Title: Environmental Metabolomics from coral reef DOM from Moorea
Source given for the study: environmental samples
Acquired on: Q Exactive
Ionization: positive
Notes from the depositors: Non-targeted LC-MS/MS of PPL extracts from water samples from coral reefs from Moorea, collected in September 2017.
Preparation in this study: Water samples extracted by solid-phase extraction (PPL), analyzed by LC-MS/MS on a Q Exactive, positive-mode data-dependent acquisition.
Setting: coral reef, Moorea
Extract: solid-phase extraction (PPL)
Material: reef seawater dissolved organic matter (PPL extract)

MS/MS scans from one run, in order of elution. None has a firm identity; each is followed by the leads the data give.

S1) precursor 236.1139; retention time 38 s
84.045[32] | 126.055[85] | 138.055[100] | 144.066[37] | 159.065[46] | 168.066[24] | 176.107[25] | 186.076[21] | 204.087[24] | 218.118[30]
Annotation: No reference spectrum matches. Formula: undetermined. Small ions: 168.066 C8H10NO3+, 159.065 C7H11O4+, 144.066 C6H10NO3+, 84.045 C4H6NO+. Often a marker: 84.045 (glutamate or glutamine fragment); isomers are possible.

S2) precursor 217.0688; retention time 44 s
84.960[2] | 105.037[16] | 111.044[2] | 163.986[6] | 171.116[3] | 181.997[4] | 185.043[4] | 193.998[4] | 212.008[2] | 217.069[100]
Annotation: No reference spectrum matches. Formula: undetermined. Small ions: 111.044 C6H7O2+.

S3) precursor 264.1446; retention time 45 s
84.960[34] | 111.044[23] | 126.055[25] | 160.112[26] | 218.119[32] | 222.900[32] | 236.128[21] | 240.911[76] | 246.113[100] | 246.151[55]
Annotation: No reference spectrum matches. Formula: undetermined.

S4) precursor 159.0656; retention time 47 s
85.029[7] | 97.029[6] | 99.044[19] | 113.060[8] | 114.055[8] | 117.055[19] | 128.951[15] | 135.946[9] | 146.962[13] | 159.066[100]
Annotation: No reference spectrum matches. Formula: undetermined. Small ions: 117.055 C5H9O3+, 114.055 C5H8NO2+, 113.060 C6H9O2+, 99.044 C5H7O2+, 97.029 C5H5O2+, 85.029 C4H5O2+.

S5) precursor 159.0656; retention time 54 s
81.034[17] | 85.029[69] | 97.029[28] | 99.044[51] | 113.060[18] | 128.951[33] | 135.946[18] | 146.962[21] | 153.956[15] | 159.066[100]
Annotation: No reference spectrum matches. Formula: undetermined. Small ions: 113.060 C6H9O2+, 99.044 C5H7O2+, 97.029 C5H5O2+, 85.029 C4H5O2+, 81.034 C5H5O+.

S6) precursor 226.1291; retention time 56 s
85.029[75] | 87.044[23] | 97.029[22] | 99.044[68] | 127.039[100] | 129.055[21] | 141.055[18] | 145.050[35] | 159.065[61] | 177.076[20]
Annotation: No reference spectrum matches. Formula: undetermined.

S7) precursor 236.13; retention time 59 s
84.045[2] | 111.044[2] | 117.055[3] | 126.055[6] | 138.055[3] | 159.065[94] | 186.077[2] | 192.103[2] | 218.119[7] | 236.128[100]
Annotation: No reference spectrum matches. Formula: undetermined. Small ions: 126.055 C6H8NO2+.

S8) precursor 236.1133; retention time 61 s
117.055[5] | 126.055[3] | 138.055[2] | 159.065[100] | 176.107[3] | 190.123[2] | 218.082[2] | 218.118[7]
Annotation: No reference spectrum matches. Formula: undetermined.
